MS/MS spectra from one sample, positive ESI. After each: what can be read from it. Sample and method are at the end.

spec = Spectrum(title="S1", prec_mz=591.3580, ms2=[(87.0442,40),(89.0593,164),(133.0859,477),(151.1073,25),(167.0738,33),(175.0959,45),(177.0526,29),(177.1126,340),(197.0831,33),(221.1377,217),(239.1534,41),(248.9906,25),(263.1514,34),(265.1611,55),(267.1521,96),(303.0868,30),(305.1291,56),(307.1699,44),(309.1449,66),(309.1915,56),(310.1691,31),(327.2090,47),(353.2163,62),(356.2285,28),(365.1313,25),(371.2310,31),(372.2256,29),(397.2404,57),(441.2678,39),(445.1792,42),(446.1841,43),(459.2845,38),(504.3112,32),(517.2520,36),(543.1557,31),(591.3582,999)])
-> Likely HO-PEG13-OH, OCCOCCOCCOCCOCCOCCOCCOCCOCCOCCOCCOCCOCCO (C26H54O14, [M+H]+). Likely class: Organooxygen compounds. tR 2.9 min.
Ranked candidates for C26H54O14 [M+H]+: HO-PEG13-OH, OCCOCCOCCOCCOCCOCCOCCOCCOCCOCCOCCOCCOCCO (75%); other (25%)
Annotated peaks: 87.0442 C4H7O2+; 89.0593 C4H9O2+ (piece *CCOCCO); 133.0859 C6H13O3+ (piece *CCOCCOCCO); 175.0959 C8H15O4+; 177.1126 C8H17O4+ (piece *CCOCCOCCOCCO); 221.1377 C10H21O5+ (piece *CCOCCOCCOCCOCCO); 307.1699 C21H23O2+; 309.1915 C14H29O7+ (piece *CCOCCOCCOCCOCCOCCOCCO); 353.2163 C16H33O8+ (piece *CCOCCOCCOCCOCCOCCOCCOCCO); 365.1313 C11H25O13+; 397.2404 C18H37O9+ (piece *CCOCCOCCOCCOCCOCCOCCOCCOCCO); 441.2678 C20H41O10+ (piece *CCOCCOCCOCCOCCOCCOCCOCCOCCOCCO); 591.3582 C26H55O14+ precursor

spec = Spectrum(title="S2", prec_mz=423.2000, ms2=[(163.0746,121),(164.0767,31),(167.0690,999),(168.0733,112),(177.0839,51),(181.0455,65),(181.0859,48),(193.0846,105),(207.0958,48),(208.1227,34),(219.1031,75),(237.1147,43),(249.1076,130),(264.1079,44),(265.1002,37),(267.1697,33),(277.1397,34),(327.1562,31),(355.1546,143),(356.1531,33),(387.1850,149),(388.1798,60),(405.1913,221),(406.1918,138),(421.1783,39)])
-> Ion C22H31O8+, likely [M+H]+ of C22H30O8; structure open. A better scan would help confirm this. tR 3.0 min.
Ranked candidates for C22H30O8 [M+H]+: 5,5'-Dimethoxysecoisolariciresinol, COc1cc(CC(CO)C(CO)Cc2cc(OC)c(O)c(OC)c2)cc(OC)c1O (21%); other (79%)
Annotated peaks: 163.0746 C10H11O2+; 167.0690 C9H11O3+; 181.0859 C10H13O3+; 193.0846 C11H13O3+; 219.1031 C13H15O3+; 355.1546 C21H23O5+ (loss of CH8O3); 405.1913 C22H29O7+ (loss of H2O)

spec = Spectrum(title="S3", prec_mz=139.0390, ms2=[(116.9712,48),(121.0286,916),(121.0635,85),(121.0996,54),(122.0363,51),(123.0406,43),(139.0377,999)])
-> Ion C7H7O3+, likely [M+H]+ of C7H6O3; structure open. tR 3.0 min.
Ranked candidates for C7H6O3 [M+H]+: Salicylic acid, O=C(O)c1ccccc1O (13%); 3-(furan-3-yl)prop-2-enoic acid, O=C(O)C=Cc1ccoc1 (4%); other (83%)
Annotated peaks: 121.0286 C7H5O2+ (loss of H2O); 139.0377 C7H7O3+ precursor

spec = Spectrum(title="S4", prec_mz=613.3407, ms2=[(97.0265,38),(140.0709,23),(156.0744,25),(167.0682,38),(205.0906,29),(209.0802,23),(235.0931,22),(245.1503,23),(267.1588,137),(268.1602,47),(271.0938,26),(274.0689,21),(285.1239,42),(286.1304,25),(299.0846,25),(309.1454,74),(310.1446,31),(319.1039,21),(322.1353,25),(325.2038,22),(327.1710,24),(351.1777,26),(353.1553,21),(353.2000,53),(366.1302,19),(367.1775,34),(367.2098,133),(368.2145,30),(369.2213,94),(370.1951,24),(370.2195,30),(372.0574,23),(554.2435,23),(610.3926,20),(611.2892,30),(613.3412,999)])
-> Ion formula probably C26H54NaO14+. Another ion of the same compound would help confirm this. tR 3.0 min.

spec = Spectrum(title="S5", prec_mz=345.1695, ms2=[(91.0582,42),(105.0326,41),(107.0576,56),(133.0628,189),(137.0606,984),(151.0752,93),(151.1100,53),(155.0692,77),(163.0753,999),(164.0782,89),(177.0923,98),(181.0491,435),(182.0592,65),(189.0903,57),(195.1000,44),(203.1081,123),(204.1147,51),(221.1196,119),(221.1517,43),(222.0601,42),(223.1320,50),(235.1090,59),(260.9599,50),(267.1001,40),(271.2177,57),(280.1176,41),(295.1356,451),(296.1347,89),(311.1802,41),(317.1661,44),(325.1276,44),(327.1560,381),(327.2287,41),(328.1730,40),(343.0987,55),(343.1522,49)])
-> Tentatively Secoisolariciresinol, COc1cc(CC(CO)C(CO)Cc2ccc(O)c(OC)c2)ccc1O (C20H26O6, [M+H-H2O]+). Likely class: Dibenzylbutane lignans. tR 3.0 min.
Ranked candidates: Secoisolariciresinol, COc1cc(CC(CO)C(CO)Cc2ccc(O)c(OC)c2)ccc1O as [M+H-H2O]+ (56%); 3,4-Divanillyltetrahydrofuran, COc1cc(CC2COCC2Cc2ccc(O)c(OC)c2)ccc1O as [M+H]+ (20%); other (24%)
Annotated peaks: 105.0326 C7H5O+; 137.0606 C8H9O2+; 151.0752 C9H11O2+ (loss of C11H14O3); 155.0692 C8H11O3+ (loss of C12H14O2); 163.0753 C10H11O2+ (loss of C10H14O3); 181.0491 C9H9O4+ (loss of C11H16O); 189.0903 C12H13O2+ (loss of C8H12O3); 195.1000 C11H15O3+ (loss of C9H10O2); 203.1081 C13H15O2+ (loss of C7H10O3); 221.1517 C14H21O2+ (loss of C6H4O3); 223.1320 C13H19O3+ (loss of C7H6O2); 327.1560 C20H23O4+ (loss of H2O)

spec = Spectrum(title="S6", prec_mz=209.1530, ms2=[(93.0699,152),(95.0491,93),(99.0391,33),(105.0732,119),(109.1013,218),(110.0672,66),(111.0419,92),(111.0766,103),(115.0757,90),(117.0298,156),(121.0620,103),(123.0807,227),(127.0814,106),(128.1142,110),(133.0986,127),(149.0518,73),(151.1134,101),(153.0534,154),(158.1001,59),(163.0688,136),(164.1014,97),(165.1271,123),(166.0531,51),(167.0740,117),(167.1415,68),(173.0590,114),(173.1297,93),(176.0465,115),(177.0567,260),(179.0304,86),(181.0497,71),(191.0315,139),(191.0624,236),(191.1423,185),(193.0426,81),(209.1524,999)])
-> The ion is C13H21O2+. tR 3.0 min.

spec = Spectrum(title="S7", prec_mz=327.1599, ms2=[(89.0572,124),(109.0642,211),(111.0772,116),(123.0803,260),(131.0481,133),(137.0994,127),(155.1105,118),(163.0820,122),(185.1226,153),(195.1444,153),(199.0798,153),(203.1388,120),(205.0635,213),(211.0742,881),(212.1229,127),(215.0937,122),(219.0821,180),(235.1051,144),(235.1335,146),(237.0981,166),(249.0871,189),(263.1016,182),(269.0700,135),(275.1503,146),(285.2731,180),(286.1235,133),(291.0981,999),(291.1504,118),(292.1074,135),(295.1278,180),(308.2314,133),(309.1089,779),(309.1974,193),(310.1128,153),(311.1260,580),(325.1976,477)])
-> The ion is C20H23O4+. A better scan would help confirm this. Much of the strong signal is not assigned to this ion. tR 3.0 min.

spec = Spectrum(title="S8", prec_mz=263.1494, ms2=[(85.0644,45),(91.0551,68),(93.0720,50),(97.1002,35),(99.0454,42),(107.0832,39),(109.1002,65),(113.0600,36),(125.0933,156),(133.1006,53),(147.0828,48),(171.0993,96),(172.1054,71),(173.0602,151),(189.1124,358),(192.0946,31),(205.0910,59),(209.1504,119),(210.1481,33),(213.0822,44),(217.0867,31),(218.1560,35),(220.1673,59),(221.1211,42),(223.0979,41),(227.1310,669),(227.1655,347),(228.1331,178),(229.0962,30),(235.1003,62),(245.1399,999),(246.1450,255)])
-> The ion is C12H23O6+. A better scan would help confirm this. tR 3.0 min.

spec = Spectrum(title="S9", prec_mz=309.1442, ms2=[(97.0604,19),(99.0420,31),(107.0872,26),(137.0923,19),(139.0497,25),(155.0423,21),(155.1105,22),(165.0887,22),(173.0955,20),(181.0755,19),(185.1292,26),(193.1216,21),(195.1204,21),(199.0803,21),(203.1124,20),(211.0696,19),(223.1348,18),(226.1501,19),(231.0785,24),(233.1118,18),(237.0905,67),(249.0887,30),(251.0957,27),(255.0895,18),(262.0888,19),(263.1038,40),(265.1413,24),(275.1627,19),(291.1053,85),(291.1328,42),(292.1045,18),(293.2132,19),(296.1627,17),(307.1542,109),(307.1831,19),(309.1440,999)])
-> Ion formula probably C15H21N2O5+. A better scan would help confirm this. tR 3.0 min.

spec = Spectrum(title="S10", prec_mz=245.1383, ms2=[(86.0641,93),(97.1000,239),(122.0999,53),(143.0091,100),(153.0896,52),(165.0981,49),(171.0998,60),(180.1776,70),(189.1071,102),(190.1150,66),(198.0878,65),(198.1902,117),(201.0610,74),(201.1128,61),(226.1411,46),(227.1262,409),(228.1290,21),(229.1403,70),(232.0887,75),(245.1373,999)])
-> Ion formula probably C12H21O5+. A better scan would help confirm this. tR 3.0 min.

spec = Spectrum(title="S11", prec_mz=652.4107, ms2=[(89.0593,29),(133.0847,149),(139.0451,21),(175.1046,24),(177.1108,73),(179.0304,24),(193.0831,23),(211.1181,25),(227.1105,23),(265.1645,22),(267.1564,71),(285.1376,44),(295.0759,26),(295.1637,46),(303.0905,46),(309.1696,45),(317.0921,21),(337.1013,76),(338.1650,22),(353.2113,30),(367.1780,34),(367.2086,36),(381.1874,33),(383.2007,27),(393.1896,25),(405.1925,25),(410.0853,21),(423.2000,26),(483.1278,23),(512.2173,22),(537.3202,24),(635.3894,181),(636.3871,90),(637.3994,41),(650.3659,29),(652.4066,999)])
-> The ion is C28H62NO15+. A better scan would help confirm this. tR 3.0 min.

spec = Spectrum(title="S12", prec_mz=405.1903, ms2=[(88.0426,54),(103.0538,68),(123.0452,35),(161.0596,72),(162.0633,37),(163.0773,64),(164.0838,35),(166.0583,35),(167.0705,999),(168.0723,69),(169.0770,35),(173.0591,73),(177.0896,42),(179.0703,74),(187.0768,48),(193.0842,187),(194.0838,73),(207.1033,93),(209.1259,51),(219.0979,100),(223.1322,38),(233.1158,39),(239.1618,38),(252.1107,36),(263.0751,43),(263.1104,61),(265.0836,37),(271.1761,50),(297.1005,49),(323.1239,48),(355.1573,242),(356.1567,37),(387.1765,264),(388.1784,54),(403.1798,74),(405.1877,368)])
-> The ion is C22H29O7+. A better scan would help confirm this. tR 3.0 min.
Annotated peaks: 103.0538 C8H7+; 161.0596 C10H9O2+; 167.0705 C9H11O3+; 173.0591 C11H9O2+; 177.0896 C11H13O2+; 179.0703 C10H11O3+; 193.0842 C11H13O3+; 263.1104 C11H19O7+ (loss of C11H10); 405.1877 C22H29O7+ precursor

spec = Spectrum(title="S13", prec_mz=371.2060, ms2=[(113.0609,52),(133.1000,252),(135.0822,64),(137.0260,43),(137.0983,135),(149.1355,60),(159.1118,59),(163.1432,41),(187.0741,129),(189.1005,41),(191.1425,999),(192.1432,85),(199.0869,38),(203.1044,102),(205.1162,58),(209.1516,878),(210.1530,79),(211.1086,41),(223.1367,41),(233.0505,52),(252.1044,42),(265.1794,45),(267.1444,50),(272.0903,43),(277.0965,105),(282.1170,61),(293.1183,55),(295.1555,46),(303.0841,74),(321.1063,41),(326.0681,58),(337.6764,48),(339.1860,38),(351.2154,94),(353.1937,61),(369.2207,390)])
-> The ion is C19H31O7+. tR 3.0 min.

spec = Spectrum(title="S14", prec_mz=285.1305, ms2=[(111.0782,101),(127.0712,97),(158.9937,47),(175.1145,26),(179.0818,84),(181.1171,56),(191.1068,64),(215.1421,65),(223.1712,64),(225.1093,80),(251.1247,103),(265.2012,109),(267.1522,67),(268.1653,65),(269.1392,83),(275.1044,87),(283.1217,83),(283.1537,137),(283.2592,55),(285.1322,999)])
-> Ion formula probably C12H22NaO6+. Another ion of the same compound would help confirm this. tR 3.0 min.

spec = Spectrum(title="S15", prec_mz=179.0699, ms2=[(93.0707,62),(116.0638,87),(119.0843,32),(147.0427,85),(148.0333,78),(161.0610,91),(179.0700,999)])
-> Ion C10H11O3+, likely [M+H]+ of C10H10O3; structure open. tR 3.0 min.

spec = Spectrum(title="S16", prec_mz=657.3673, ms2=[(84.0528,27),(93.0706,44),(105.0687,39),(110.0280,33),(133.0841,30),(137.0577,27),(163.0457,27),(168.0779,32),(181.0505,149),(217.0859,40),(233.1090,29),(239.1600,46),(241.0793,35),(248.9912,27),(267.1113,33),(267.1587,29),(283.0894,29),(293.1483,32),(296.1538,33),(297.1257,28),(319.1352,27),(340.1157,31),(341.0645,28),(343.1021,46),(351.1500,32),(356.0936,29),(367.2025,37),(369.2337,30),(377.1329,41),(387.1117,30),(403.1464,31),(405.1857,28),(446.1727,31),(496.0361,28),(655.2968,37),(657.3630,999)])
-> [M+Na]+ of C28H58O15; probably HO-PEG14-OH, OCCOCCOCCOCCOCCOCCOCCOCCOCCOCCOCCOCCOCCOCCO or a near isomer. Another ion of the same compound would help confirm this. tR 3.0 min.
Annotated peaks: 93.0706 C7H9+; 105.0687 C8H9+; 181.0505 C9H9O4+; 217.0859 C13H13O3+; 239.1600 C12H24NaO3+; 267.1587 C15H23O4+; 319.1352 C12H24NaO8+; 387.1117 C11H24NaO13+; 403.1464 C14H27O13+; 657.3630 C28H58NaO15+ precursor

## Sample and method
Sample origin: Homo sapiens
Mass spectrometer: maXis
Preparation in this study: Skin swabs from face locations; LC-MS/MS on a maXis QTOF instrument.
Time: day 1, 8 hours after first use
Treatment: Colgate facial cleanser
Material: facial skin swab
Dataset: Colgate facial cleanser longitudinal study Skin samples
Keywords: Facial cleanser, skin, temporal
